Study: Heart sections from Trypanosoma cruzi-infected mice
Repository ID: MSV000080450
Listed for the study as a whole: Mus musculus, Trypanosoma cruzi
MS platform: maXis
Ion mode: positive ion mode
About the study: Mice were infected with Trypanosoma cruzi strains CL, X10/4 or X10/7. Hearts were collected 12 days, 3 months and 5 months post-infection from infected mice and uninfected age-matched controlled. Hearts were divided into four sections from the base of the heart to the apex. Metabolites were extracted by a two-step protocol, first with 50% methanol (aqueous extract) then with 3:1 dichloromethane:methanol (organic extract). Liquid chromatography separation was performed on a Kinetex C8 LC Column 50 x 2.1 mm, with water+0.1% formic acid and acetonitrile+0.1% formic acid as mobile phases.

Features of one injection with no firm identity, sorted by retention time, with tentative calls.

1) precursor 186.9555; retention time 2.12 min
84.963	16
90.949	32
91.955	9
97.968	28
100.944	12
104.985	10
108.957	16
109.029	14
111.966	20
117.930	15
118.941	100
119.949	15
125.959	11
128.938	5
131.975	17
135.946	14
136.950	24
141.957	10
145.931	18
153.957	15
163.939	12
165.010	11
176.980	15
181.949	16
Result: Likely inorganic or metal-containing ion. A better scan would help confirm this. (p = 0.78)

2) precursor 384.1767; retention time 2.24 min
79.054	19	C6H7+
81.068	24	C6H9+
83.059	5
84.076	5
86.095	84	C5H12N+
96.066	5
98.984	10	H4O4P+
104.106	34	C5H14NO+
106.065	7	C7H8N+
109.065	11	C7H9O+
110.071	8
124.999	88
125.062	4
139.084	5
143.008	8	C2H8O5P+
151.077	5
156.073	8
161.092	5
184.074	100
185.995	11	C6H5NO4P+
186.128	5	C13H16N+
187.089	6
190.996	6
201.110	19	C10H17O4+
203.059	8
212.009	5
235.106	6	C10H20O4P+
241.003	5
253.022	5
265.131	5
288.111	5
293.854	5
321.080	6
368.235	5
380.073	4
384.179	24	C15H31NO8P+ (precursor)
Result: A weak lead: LPC 7:1;O, C15H30NO8P, [M+H]+. (p = 0.55)

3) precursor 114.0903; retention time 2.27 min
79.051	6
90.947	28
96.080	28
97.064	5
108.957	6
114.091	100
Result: The ion is C6H12NO+. A better scan would help confirm this.

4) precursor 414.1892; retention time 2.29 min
81.070	4	C6H9+
86.095	60	C5H12N+
87.100	4
89.059	7	C4H9O2+
98.983	15	H4O4P+
104.106	20	C5H14NO+
109.100	4	C8H13+
124.998	61
143.010	4
184.073	100
229.143	4	C12H21O4+
412.204	7
Result: A weak lead: LPC 8:1;O2, C16H32NO9P, [M+H]+. (p = 0.64)

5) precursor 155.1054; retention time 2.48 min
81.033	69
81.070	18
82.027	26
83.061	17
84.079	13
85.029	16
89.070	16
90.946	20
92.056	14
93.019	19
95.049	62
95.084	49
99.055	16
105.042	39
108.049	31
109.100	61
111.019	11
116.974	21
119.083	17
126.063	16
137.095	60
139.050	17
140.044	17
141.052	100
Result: Neutral losses: 2 H2O to 119.083, CH2O2 to 109.100, C2H4O2 to 95.084. Low-mass fragments fit 89.070 C3H9N2O+, 84.079 C5H10N+, 83.061 C4H7N2+, 81.070 C6H9+.

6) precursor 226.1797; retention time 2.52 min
79.053	26	C6H7+
81.069	41	C6H9+
82.065	8	C5H8N+
83.048	23	C5H7O+
83.084	52	C6H11+
85.062	16
86.061	11
87.071	10
93.069	38	C7H9+
94.075	9
95.048	13	C6H7O+
95.085	66	C7H11+
96.981	8
97.065	16	C6H9O+
97.101	8	C7H13+
100.075	12	C5H10NO+
108.090	8
109.063	14	C7H9O+
116.972	8
121.099	48
123.118	17	C9H15+
131.082	15
139.058	10
139.114	10
146.099	8
151.138	8
156.176	15
163.145	13
164.121	9
169.100	9
180.175	33	C12H22N+ (loss of CH2O2)
181.156	18	C12H21O+ (loss of CH3NO)
183.189	9
198.182	24
208.172	20
226.181	100	C13H24NO2+ (precursor)
Result: Best ion formula, uncertain: C13H24NO2+. (p = 0.54)

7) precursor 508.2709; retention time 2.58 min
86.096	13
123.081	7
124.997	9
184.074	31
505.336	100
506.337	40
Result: Low-mass fragments fit 123.081 C8H11O+, 86.096 C5H12N+.

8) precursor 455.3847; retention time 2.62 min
79.052	12	C6H7+
81.034	7	C5H5O+
81.069	55	C6H9+
83.048	11	C5H7O+
83.086	27	C6H11+
85.064	14	C5H9O+
91.053	21	C7H7+
93.069	15	C7H9+
95.085	100	C7H11+
99.079	11	C6H11O+
107.084	24	C8H11+
109.064	13	C7H9O+
109.100	41	C8H13+
111.044	8	C6H7O2+
113.059	11	C6H9O2+
119.082	6	C4H11N2O2+
121.102	10
123.080	38	C8H11O+
124.084	7
125.063	6
133.102	8
135.116	10	C10H15+
137.095	8	C9H13O+
144.092	7
147.115	15	C11H15+
149.133	9	C11H17+
157.101	9	C12H13+
169.101	6	C13H13+
175.150	24
193.160	21
194.091	6
195.100	7	C11H15O3+
211.168	18	C13H23O2+
228.197	74
229.179	13	C13H25O3+
453.247	7
Result: Tentatively 13-aminotridec-8-enoic acid, NCCCCC=CCCCCCCC(=O)O or a related isomer (C13H25NO2, [2M+H]+). Another ion of the same compound would help confirm this. (p = 0.57)

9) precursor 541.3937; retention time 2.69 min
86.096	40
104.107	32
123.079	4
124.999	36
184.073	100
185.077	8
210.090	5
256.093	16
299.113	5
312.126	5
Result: Low-mass fragments fit 104.107 C5H14NO+, 86.096 C5H12N+. Commonly read as 104.107 (choline), though other structures fit.

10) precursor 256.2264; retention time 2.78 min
79.058	18
81.069	100	C6H9+
82.070	14
91.054	11	C7H7+
92.064	11
93.069	55	C7H9+
95.084	52	C7H11+
96.078	19
98.974	9
98.986	9
100.072	11
105.062	9
109.101	12	C8H13+
110.093	13
113.058	14	C6H9O2+
113.096	14	C7H13O+
119.059	16
119.091	15
121.102	13
122.073	16
123.000	9
123.080	14	C8H11O+
123.117	27	C9H15+
129.990	11
133.043	15
136.119	9
148.123	12
155.131	9
177.162	25	C13H21+ (loss of C2H9NO2)
178.125	10
191.173	15
193.152	10
203.179	30	C15H23+ (loss of 2 H2O + NH3)
237.190	9
239.153	15
256.225	13	C15H30NO2+ (precursor)
Result: Best ion formula, uncertain: C15H30NO2+. (p = 0.83)

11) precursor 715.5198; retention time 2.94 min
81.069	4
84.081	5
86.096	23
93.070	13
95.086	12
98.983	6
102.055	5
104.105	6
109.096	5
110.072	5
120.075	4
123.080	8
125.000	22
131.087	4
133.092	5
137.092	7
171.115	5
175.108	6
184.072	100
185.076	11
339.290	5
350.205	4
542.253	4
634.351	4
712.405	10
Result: Low-mass fragments fit 104.105 C5H14NO+, 102.055 C4H8NO2+, 95.086 C7H11+, 93.070 C7H9+, 86.096 C5H12N+.

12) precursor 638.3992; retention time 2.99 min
86.095	24	C5H12N+
124.999	23
184.072	100
185.076	5
Result: A weak lead: PC 23:1;O2, C31H60NO10P, [M+H]+. (p = 0.63)

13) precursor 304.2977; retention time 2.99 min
77.037	4	C6H5+
79.029	4
91.054	100	C7H7+
93.070	4	C7H9+
99.970	4
107.083	4
147.102	5
212.238	15	C14H30N+ (loss of C7H8)
213.237	5
231.128	4
302.280	11
304.300	17	C21H38N+ (precursor)
Result: Likely Benzododecinium, CCCCCCCCCCCC[N+](C)(C)Cc1ccccc1 or a close isomer (C21H38N, [M]+). Likely class: Benzene and substituted derivatives. A better scan would help confirm this. (p = 0.87).
Possible structures for C21H38N [M]+ (probability): 0.87 Benzododecinium, CCCCCCCCCCCC[N+](C)(C)Cc1ccccc1; 0.13 other

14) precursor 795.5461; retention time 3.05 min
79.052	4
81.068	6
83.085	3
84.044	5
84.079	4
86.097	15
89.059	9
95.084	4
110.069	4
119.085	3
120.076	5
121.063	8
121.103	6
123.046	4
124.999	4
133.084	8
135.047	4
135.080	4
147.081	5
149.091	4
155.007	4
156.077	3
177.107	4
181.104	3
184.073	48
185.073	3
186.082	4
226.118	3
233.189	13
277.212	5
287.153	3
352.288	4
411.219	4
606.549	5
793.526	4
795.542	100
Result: Low-mass fragments fit 89.059 C4H9O2+, 86.097 C5H12N+, 84.079 C5H10N+, 84.044 C4H6NO+, 83.085 C6H11+. Commonly read as 89.059 (polyethylene glycol unit), though other structures fit.

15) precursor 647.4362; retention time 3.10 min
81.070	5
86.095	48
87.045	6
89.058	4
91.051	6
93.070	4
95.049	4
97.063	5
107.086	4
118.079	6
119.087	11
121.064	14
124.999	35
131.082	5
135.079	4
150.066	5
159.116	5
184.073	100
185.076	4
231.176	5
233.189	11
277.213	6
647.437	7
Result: Low-mass fragments fit 87.045 C4H7O2+, 86.095 C5H12N+, 81.070 C6H9+.

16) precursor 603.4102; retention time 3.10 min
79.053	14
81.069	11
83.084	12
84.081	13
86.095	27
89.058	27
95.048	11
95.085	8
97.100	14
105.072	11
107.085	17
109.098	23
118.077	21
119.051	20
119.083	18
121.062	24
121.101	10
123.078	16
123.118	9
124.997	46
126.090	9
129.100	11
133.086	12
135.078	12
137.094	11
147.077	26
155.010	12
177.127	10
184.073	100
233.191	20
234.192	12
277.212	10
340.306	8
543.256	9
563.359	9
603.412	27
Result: Low-mass fragments fit 123.118 C9H15+, 121.101 C9H13+, 107.085 C8H11+, 97.100 C7H13+, 89.058 C4H9O2+, 86.095 C5H12N+, 84.081 C5H10N+, 83.084 C6H11+. Commonly read as 89.058 (polyethylene glycol unit), though other structures fit.
